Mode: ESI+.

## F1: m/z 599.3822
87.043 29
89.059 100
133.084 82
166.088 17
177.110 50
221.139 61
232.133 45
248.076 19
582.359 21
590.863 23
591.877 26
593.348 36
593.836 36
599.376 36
Low-mass fragments fit 89.059 C4H9O2+, 87.043 C4H7O2+. Often a marker: 89.059 (polyethylene glycol unit); isomers are possible. tR 3.6 min.

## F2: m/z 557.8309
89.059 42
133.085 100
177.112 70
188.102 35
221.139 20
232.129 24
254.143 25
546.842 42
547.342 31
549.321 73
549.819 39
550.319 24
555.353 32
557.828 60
Low-mass fragments fit 89.059 C4H9O2+. Often a marker: 89.059 (polyethylene glycol unit); isomers are possible. tR 3.5 min.

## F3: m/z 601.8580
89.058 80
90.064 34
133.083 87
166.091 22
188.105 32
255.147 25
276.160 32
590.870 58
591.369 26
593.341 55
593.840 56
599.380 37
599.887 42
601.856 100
Not annotated. tR 3.6 min.

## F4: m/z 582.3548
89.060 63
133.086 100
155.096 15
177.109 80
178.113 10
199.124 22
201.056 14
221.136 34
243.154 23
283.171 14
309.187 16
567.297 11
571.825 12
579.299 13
Low-mass fragments fit 133.086 C6H13O3+, 89.060 C4H9O2+. Often a marker: 133.086 (polyethylene glycol unit), 89.060 (polyethylene glycol unit); isomers are possible. tR 3.6 min.

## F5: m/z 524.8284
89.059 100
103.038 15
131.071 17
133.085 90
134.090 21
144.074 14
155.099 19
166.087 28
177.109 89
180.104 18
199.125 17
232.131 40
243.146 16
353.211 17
Low-mass fragments fit 166.087 C9H12NO2+, 89.059 C4H9O2+. Often a marker: 89.059 (polyethylene glycol unit); isomers are possible. tR 3.5 min.

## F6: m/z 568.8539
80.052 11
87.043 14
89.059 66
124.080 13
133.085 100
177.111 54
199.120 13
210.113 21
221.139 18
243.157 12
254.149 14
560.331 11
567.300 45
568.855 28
Low-mass fragments fit 89.059 C4H9O2+, 87.043 C4H7O2+. Often a marker: 89.059 (polyethylene glycol unit); isomers are possible. tR 3.5 min.

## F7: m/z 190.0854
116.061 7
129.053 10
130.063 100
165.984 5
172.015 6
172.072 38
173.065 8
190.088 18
The ion is C11H12NO2+. This scan alone may not settle the call. Some main peaks are unassigned, so the spectrum may be mixed. tR 3.5 min.

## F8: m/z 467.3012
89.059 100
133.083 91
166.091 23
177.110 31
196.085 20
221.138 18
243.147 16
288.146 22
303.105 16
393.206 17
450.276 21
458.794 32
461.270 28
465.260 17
Tentative composition C26H43O7+. This scan alone may not settle the call. Some main peaks are unassigned, so the spectrum may be mixed. tR 3.4 min.

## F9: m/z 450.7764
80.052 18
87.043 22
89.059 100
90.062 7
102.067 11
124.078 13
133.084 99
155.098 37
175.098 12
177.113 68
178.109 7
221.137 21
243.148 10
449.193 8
Low-mass fragments fit 89.059 C4H9O2+. Often a marker: 89.059 (polyethylene glycol unit); isomers are possible. tR 3.3 min.

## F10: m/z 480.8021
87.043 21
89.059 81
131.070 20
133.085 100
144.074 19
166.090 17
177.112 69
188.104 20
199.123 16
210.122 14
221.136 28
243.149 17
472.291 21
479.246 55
Low-mass fragments fit 131.070 C6H11O3+, 89.059 C4H9O2+. Often a marker: 89.059 (polyethylene glycol unit); isomers are possible. tR 3.4 min.

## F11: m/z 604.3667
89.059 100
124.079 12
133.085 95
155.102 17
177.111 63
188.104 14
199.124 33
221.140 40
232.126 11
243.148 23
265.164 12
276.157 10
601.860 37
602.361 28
Tentative composition C30H54NO11+. This scan alone may not settle the call. tR 3.6 min.
Peaks: 265.164 C12H25O6+; 232.126 C18H16+•; 221.140 C13H19NO2+•; 177.111 C8H17O4+; 133.085 C6H13O3+; 89.059 C4H9O2+

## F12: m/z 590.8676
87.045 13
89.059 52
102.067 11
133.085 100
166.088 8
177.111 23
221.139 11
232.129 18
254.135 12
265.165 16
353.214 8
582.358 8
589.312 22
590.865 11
Low-mass fragments fit 89.059 C4H9O2+, 87.045 C4H7O2+. Often a marker: 89.059 (polyethylene glycol unit); isomers are possible. tR 3.6 min.

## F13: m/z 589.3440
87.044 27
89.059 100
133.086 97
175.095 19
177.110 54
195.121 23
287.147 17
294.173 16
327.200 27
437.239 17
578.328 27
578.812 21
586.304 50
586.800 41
The ion is C26H53O14+. This scan alone may not settle the call. tR 3.3 min.

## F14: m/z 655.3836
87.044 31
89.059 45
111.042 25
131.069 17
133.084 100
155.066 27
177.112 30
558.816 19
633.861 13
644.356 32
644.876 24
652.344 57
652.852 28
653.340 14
Low-mass fragments fit 89.059 C4H9O2+, 87.044 C4H7O2+. Often a marker: 89.059 (polyethylene glycol unit); isomers are possible. tR 3.4 min.

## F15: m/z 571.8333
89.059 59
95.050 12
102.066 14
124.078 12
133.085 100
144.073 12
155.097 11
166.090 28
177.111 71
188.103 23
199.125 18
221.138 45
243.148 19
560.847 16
Low-mass fragments fit 102.066 C3H8N3O+, 89.059 C4H9O2+. Often a marker: 89.059 (polyethylene glycol unit); isomers are possible. tR 3.5 min.

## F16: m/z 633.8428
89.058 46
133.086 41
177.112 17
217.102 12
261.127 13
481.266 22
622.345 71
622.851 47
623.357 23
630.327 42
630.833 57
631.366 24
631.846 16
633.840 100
Low-mass fragments fit 133.086 C6H13O3+. Often a marker: 133.086 (polyethylene glycol unit); isomers are possible. tR 3.4 min.

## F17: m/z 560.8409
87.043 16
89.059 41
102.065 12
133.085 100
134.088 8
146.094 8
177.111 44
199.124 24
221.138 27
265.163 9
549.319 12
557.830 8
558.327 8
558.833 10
Low-mass fragments fit 102.065 C3H8N3O+, 89.059 C4H9O2+, 87.043 C4H7O2+. Often a marker: 89.059 (polyethylene glycol unit); isomers are possible. tR 3.5 min.

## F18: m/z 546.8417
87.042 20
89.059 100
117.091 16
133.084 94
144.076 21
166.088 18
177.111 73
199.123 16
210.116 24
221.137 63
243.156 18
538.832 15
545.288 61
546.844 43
Low-mass fragments fit 144.076 C5H10N3O2+, 117.091 C6H13O2+, 89.059 C4H9O2+. Often a marker: 89.059 (polyethylene glycol unit); isomers are possible. tR 3.5 min.

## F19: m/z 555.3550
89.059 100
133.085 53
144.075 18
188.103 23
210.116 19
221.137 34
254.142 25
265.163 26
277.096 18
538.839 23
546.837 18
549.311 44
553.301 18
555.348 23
Tentative composition C30H51O9+. This scan alone may not settle the call. tR 3.5 min.

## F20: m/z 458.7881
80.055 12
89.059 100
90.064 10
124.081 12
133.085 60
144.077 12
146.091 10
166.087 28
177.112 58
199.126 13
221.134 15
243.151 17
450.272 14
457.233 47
Low-mass fragments fit 166.087 C9H12NO2+, 146.091 C5H12N3O2+, 89.059 C4H9O2+. Often a marker: 89.059 (polyethylene glycol unit); isomers are possible. tR 3.3 min.

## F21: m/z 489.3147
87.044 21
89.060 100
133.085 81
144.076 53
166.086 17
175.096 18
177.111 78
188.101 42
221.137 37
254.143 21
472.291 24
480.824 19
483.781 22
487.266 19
Low-mass fragments fit 144.076 C5H10N3O2+, 89.060 C4H9O2+, 87.044 C4H7O2+. Often a marker: 89.060 (polyethylene glycol unit); isomers are possible. Formula candidates: C20H41N8O6+ (72% of fragment height). tR 3.4 min.

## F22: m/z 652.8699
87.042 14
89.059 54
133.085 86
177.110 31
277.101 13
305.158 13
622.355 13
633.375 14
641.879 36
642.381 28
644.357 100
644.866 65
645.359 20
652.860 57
Low-mass fragments fit 89.059 C4H9O2+. Often a marker: 89.059 (polyethylene glycol unit); isomers are possible. tR 3.4 min.

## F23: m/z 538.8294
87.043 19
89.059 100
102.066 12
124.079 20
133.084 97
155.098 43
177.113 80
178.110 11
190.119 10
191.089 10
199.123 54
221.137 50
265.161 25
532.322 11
Low-mass fragments fit 89.059 C4H9O2+. Often a marker: 89.059 (polyethylene glycol unit); isomers are possible. tR 3.5 min.

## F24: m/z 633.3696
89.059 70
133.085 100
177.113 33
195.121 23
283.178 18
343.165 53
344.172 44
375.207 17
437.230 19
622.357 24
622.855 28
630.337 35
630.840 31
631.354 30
Tentative composition C28H57O15+. This scan alone may not settle the call. tR 3.4 min.

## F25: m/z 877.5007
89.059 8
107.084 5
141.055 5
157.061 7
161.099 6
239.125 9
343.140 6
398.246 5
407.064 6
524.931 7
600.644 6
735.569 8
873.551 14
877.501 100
Tentative composition C38H78NaO20+. Another ion of the same compound would help confirm this. tR 3.3 min.

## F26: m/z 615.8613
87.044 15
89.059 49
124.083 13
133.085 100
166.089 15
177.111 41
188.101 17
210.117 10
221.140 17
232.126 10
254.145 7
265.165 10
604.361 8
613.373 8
Low-mass fragments fit 89.059 C4H9O2+, 87.044 C4H7O2+. Often a marker: 89.059 (polyethylene glycol unit); isomers are possible. tR 3.6 min.

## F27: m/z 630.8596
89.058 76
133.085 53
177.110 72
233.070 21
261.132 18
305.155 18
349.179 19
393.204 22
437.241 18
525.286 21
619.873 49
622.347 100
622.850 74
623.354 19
No confident match or formula. tR 3.4 min.

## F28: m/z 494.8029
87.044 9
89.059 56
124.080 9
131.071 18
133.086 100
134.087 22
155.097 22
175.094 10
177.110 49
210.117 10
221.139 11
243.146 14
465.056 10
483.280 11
Low-mass fragments fit 133.086 C6H13O3+, 89.059 C4H9O2+, 87.044 C4H7O2+. Often a marker: 133.086 (polyethylene glycol unit), 89.059 (polyethylene glycol unit); isomers are possible. tR 3.4 min.

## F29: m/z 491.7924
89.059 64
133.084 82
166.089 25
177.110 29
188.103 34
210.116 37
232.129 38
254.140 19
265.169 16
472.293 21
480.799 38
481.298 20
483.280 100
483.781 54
Low-mass fragments fit 89.059 C4H9O2+. Often a marker: 89.059 (polyethylene glycol unit); isomers are possible. tR 3.4 min.

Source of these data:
Organism or sample type: Homo sapiens
Acquired on: maXis impact HD
Preparation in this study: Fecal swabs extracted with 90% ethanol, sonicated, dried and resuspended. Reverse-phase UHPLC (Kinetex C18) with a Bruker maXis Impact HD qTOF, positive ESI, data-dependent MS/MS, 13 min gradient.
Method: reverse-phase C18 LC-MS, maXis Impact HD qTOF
Extract: 90% ethanol-water
Material: stool (fecal swab)
Data set: American Gut Phase 1 - Metabolomics
Repository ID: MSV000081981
